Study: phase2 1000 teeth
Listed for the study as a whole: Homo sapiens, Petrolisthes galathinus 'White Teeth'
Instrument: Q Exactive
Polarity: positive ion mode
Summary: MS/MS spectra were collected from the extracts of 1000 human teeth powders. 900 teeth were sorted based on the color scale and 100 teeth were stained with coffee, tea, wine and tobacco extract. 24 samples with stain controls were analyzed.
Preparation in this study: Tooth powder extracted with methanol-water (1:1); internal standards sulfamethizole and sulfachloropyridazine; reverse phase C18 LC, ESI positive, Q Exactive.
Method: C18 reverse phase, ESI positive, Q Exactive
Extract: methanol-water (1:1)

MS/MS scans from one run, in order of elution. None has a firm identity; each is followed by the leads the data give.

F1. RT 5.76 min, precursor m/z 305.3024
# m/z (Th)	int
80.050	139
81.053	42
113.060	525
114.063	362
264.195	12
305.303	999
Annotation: Best ion formula, uncertain: C21H38N+. The selected precursor is its M+1 isotope peak.

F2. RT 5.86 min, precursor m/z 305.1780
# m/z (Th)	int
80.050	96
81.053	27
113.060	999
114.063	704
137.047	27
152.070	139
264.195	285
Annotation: The ion is C14H26NO6+. The selected precursor is its M+1 isotope peak. Estimated probability 0.96.

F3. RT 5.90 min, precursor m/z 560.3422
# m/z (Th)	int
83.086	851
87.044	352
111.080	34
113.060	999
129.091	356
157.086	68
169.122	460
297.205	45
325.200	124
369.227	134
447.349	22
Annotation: Best ion formula, uncertain: C28H50NO10+. Estimated probability 0.51.
Assigned peaks: 83.086 = C6H11+; 87.044 = C4H7O2+; 113.060 = C6H9O2+; 129.091 = C7H13O2+; 157.086 = C8H13O3+; 169.122 = C10H17O2+; 297.205 = C17H29O4+; 325.200 = C18H29O5+; 369.227 = C20H33O6+
